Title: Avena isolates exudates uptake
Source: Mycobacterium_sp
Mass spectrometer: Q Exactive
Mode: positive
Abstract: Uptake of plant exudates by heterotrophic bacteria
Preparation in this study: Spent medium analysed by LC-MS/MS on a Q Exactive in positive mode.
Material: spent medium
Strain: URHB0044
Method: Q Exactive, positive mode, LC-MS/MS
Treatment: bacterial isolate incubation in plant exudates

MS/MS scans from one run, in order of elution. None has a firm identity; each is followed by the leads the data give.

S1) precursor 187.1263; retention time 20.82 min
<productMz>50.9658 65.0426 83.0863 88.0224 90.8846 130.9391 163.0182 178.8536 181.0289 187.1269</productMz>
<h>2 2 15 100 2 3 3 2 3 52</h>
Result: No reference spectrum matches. No confident formula. By mass alone: 83.0863 C6H11+.

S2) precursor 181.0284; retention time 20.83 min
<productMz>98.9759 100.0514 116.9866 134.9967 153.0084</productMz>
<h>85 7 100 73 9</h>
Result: Reads as calcium adduct ion (CaC9H10Na+). Confidence 0.95.

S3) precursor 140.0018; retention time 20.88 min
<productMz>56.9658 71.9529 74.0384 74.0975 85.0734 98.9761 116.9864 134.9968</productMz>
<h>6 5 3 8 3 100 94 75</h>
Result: Reads as inorganic or metal-containing ion. Confidence 0.80.

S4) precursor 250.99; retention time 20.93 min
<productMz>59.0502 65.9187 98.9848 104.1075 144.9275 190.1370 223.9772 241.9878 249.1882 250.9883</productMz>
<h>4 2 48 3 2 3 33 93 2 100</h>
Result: Reads as inorganic or metal-containing ion. Confidence 0.80.

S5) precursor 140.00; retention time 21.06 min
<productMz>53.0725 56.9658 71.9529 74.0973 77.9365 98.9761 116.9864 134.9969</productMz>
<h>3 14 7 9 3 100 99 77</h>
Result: Reads as inorganic or metal-containing ion. Confidence 0.80.

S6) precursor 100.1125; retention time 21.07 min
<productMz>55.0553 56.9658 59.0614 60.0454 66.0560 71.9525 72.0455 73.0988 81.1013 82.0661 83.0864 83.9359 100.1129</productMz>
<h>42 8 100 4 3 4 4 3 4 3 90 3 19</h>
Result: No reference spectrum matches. No confident formula. By mass alone: 83.0864 C6H11+, 55.0553 C4H7+.

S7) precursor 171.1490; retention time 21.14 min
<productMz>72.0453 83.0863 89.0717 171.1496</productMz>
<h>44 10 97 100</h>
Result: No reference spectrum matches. No confident formula. By mass alone: 89.0717 C3H9N2O+, 83.0863 C6H11+, 72.0453 C3H6NO+.

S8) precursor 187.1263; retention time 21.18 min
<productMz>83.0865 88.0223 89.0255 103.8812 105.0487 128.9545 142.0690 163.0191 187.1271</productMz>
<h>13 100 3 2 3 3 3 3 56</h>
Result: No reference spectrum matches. No confident formula. By mass alone: 83.0865 C6H11+.

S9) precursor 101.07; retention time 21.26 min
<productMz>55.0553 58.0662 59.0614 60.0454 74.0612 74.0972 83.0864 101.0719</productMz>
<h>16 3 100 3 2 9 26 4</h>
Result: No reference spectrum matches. No confident formula. By mass alone: 59.0614 C2H7N2+, 55.0553 C4H7+.

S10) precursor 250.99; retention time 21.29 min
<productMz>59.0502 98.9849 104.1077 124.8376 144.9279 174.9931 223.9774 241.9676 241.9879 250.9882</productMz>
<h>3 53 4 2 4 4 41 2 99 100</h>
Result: Reads as inorganic or metal-containing ion. Confidence 0.80.

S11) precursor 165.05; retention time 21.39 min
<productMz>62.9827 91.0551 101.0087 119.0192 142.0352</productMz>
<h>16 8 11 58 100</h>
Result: Reads as magnesium adduct ion (MgC6H9N2O2+). A better scan would help confirm this. Confidence 0.91.

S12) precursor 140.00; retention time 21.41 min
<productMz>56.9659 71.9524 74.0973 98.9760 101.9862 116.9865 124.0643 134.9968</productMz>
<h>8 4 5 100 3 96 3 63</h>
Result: Reads as inorganic or metal-containing ion. Confidence 0.80.

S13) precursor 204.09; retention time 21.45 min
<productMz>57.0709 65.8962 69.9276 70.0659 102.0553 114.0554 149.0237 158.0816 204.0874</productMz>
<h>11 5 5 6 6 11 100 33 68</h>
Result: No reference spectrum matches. No confident formula. By mass alone: 70.0659 C4H8N+, 57.0709 C4H9+.

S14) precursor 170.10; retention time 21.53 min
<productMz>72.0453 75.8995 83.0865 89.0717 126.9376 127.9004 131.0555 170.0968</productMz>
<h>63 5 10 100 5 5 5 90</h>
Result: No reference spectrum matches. No confident formula. By mass alone: 83.0865 C6H11+.

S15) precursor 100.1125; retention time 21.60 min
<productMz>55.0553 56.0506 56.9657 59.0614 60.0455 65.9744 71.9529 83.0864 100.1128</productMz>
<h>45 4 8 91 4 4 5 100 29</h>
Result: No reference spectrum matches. No confident formula. By mass alone: 83.0864 C6H11+, 55.0553 C4H7+.

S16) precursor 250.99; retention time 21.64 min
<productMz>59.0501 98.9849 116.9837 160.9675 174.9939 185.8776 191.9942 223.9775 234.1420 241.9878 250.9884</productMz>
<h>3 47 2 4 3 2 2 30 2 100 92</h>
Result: Reads as inorganic or metal-containing ion. Confidence 0.80.
